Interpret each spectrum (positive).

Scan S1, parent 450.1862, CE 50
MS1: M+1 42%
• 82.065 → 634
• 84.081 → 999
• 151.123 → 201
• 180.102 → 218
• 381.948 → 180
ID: Small ions: 151.123 C9H15N2+, 84.081 C5H10N+, 82.065 C5H8N+. Tentative formulas, best first: C23H25FN7S+ (score 0.20, explains 86%). Retention 10.3 min.

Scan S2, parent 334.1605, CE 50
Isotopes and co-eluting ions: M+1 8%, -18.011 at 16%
• 55.000 → 38
• 55.054 → 84 = C4H7+
• 60.044 → 301 = C2H6NO+
• 61.084 → 29
• 70.065 → 44 = C4H8N+
• 72.081 → 999 = C4H10N+
• 84.044 → 128 = C4H6NO+
• 86.096 → 80 = C5H12N+
• 87.055 → 136 = C3H7N2O+
• 91.966 → 38
• 102.055 → 45 = C4H8NO2+
• 114.091 → 124 = C6H12NO+
• 130.050 → 57 = C5H8NO3+
• 143.931 → 34
• 148.060 → 90 = C5H10NO4+ (loss of C8H14N2O3)
• 159.113 → 888 = C7H15N2O2+ (loss of C6H9NO5)
ID: [M+H]+ of C13H23N3O7; a weak lead is Ser-Val-Glu, CC(C)C(NC(=O)C(N)CO)C(=O)NC(CCC(=O)O)C(=O)O or something close to it. Likely class: Polypeptides. Confidence 0.58. Retention 10.3 min.
Possible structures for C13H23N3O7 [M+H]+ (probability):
  Ser-Val-Glu, CC(C)C(NC(=O)C(N)CO)C(=O)NC(CCC(=O)O)C(=O)O 0.58
  not listed 0.42

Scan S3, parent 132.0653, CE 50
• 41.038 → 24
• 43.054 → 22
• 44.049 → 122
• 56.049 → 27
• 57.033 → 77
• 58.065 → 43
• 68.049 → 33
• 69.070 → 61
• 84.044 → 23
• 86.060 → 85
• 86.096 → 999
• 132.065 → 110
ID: Ion formula C5H10NO3+; adduct and structure open. Much of the strong signal is not assigned to this ion. The spectrum may be mixed. Retention 10.3 min.

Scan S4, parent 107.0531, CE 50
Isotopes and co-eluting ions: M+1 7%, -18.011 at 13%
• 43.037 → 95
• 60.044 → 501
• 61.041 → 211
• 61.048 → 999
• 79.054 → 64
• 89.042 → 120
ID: Ion formula C3H8NO3+; adduct and structure open. The selected precursor is its M+1 isotope peak. Retention 10.3 min.

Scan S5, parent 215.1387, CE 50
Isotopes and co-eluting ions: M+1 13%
• 70.065 → 999 = C4H8N+ (loss of C6H11NO3)
• 72.081 → 35
• 116.071 → 27
• 215.139 → 36 = C10H19N2O3+ precursor
ID: Likely H-Pro-Val-OH, CC(C)C(NC(=O)C1CCCN1)C(=O)O or a close isomer (C10H18N2O3, [M+H]+). Likely class: Carboxylic acids and derivatives. Confidence 0.78. Retention 10.3 min.
Possible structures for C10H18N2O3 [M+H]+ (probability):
  H-Pro-Val-OH, CC(C)C(NC(=O)C1CCCN1)C(=O)O 0.78
  not listed 0.22

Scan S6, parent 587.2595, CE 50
• 70.065 → 999 = C4H8N+
• 84.045 → 90 = C4H6NO+
• 272.976 → 82
• 386.220 → 106
• 411.452 → 99
• 523.262 → 372 = C22H35N8O7+ (loss of CH4OS)
ID: Likely formula C23H38N8O8S ([M+H]+, ion C23H39N8O8S+). Confidence 0.77. Retention 10.3 min.
Possible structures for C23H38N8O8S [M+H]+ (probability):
  CS(=O)CCC(NC(=O)C1CCC(=O)N1)C(=O)NCC(=O)N1CCCC1C(=O)NC(CCCNC(=N)N)C(=O)O (in silico) 0.16
  not listed 0.84

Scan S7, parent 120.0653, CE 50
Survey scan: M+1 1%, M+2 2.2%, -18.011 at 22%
• 42.034 → 30
• 46.029 → 21
• 56.049 → 791 = C3H6N+ (loss of CH2O2 + H2O)
• 57.033 → 52 = C3H5O+ (loss of CH5NO2)
• 74.060 → 801 = C3H8NO+ (loss of CH2O2)
• 77.038 → 80
• 84.044 → 57 = C4H6NO+ (loss of 2 H2O)
• 91.054 → 111
• 93.070 → 183
• 102.047 → 25
• 102.055 → 158 = C4H8NO2+ (loss of H2O)
• 103.054 → 999
• 105.045 → 29
• 118.065 → 21
ID: Ion formula C4H10NO3+; adduct and structure open. Likely class: Carboxylic acids and derivatives. Confidence 1.00. Retention 10.3 min.

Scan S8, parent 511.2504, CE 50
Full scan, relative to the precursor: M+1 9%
• 70.065 → 999 = C4H8N+
• 86.060 → 71 = C4H8NO+
• 127.086 → 350 = C6H11N2O+
• 139.087 → 31
• 155.081 → 143 = C7H11N2O2+
• 187.108 → 106 = C8H15N2O3+
• 357.179 → 42
ID: [M+H]+ of C22H34N6O8; a weak lead is CC(NC(=O)C1CCCN1C(=O)CNC(=O)C1CC(O)CN1C(=O)C1CCCN1C(=O)CN)C(=O)O or something close to it. Likely class: Polypeptides. Confidence 0.54. Retention 10.3 min.
Possible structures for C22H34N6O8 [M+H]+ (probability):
  CC(NC(=O)C1CCCN1C(=O)CNC(=O)C1CC(O)CN1C(=O)C1CCCN1C(=O)CN)C(=O)O 0.54
  not listed 0.46

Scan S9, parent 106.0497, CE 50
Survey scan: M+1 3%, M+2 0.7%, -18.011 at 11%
• 42.034 → 96 = C2H4N+ (loss of CH2O2 + H2O)
• 60.044 → 999 = C2H6NO+ (loss of CH2O2)
• 70.029 → 23
• 88.039 → 103 = C3H6NO2+ (loss of H2O)
• 106.050 → 55 = C3H8NO3+ precursor
ID: Likely SERINE, NC(CO)C(=O)O (C3H7NO3, [M+H]+). Confidence 0.72. Retention 10.3 min.
Possible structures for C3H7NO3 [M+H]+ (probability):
  SERINE, NC(CO)C(=O)O 0.72
  not listed 0.28

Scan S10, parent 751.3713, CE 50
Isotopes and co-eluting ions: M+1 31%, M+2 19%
• 84.081 → 546 = C5H10N+
• 127.087 → 999 = C6H11N2O+
• 155.081 → 374 = C7H11N2O2+
• 244.166 → 420 = C11H22N3O3+
• 301.187 → 701 = C13H25N4O4+
• 380.158 → 447
• 751.373 → 974 = C32H51N10O11+ precursor
ID: Ion formula probably C32H51N10O11+. A better scan would help confirm this. Confidence 0.72. Retention 10.2 min.

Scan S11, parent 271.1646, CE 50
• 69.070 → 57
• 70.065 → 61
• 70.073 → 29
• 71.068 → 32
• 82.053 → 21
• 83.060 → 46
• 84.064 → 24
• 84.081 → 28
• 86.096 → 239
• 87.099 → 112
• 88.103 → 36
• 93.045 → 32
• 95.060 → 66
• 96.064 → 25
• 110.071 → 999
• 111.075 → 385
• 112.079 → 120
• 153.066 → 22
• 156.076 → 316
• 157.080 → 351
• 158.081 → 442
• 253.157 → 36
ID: Small ions: 158.081 C7H12NO3+, 110.071 C5H8N3+, 95.060 C5H7N2+, 86.096 C5H12N+, 70.065 C4H8N+, 69.070 C5H9+. Retention 10.3 min.

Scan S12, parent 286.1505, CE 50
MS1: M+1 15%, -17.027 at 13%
• 70.065 → 999 = C4H8N+
• 72.891 → 74
• 84.044 → 644 = C4H6NO+
• 105.126 → 75
• 112.087 → 182 = C5H10N3+ (loss of C6H10N2O4)
• 115.087 → 131 = C5H11N2O+ (loss of C6H9N3O3)
• 116.070 → 319 = C5H10NO2+ (loss of C6H10N4O2)
• 146.871 → 90
• 175.121 → 80
• 209.092 → 96 = C10H13N2O3+ (loss of CH7N3O)
• 216.218 → 86
• 227.104 → 94
• 286.152 → 234 = C11H20N5O4+ precursor
ID: Likely formula C11H19N5O4 ([M+H]+, ion C11H20N5O4+). Likely class: Carboxylic acids and derivatives. Confidence 0.76. Retention 10.3 min.

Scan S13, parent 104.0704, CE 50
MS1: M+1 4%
• 56.049 → 999 = C3H6N+ (loss of CH4O2)
• 57.033 → 85 = C3H5O+ (loss of CH5NO)
• 58.065 → 45 = C3H8N+ (loss of CH2O2)
• 61.011 → 317
• 74.060 → 53 = C3H8NO+ (loss of CH2O)
• 87.044 → 23
• 104.071 → 84 = C4H10NO2+ precursor
ID: Likely formula C4H9NO2 ([M+H]+, ion C4H10NO2+). Confidence 0.86. Retention 10.3 min.
Possible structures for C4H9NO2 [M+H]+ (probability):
  (3-aminooxetan-3-yl)methanol, NC1(CO)COC1 0.11
  not listed 0.89

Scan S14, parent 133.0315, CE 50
• 41.039 → 57 = C3H5+ (loss of C2H4O2S)
• 44.979 → 250 = CHS+ (loss of C4H8O2)
• 53.039 → 57 = C4H5+ (loss of CH4O2S)
• 57.033 → 79 = C3H5O+ (loss of C2H4OS)
• 58.995 → 131 = C2H3S+ (loss of C3H6O2)
• 61.011 → 979 = C2H5S+ (loss of C3H4O2)
• 74.024 → 146
• 74.990 → 56 = C2H3OS+ (loss of C3H6O)
• 75.026 → 48
• 77.005 → 57 = C2H5OS+ (loss of C3H4O)
• 85.011 → 98 = C4H5S+ (loss of CH4O2)
• 85.029 → 145 = C4H5O2+ (loss of CH4S)
• 86.096 → 79
• 87.026 → 999 = C4H7S+ (loss of CH2O2)
• 87.056 → 56
• 87.100 → 402
• 105.037 → 58 = C4H9OS+ (loss of CO)
• 133.032 → 329 = C5H9O2S+ precursor
ID: Likely formula C5H8O2S ([M+H]+, ion C5H9O2S+). Confidence 0.72. The spectrum may be mixed. Retention 10.3 min.
Possible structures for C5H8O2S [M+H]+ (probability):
  3-methylsulfanyloxolan-2-one, CSC1CCOC1=O 0.19
  not listed 0.81

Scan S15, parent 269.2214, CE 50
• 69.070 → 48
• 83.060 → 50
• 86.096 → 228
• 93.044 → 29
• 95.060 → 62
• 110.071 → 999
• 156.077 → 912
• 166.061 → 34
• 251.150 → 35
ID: Small ions: 95.060 C5H7N2+, 86.096 C5H12N+, 83.060 C4H7N2+. The spectrum may be mixed. Retention 10.3 min.

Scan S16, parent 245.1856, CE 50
• 70.065 → 999 = C4H8N+ (loss of C8H17NO3)
ID: Likely formula C12H24N2O3 ([M+H]+, ion C12H25N2O3+). Likely class: Carboxylic acids and derivatives. A better scan would help confirm this. Confidence 0.88. The spectrum may be mixed. Retention 10.3 min.

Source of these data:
Organism: Escherichia coli
MS platform: Thermo Orbitrap Exploris 240
Treatment: untreated growth control
Time: 0 h
Material: culture supernatant
Strain: clinical isolate
Study: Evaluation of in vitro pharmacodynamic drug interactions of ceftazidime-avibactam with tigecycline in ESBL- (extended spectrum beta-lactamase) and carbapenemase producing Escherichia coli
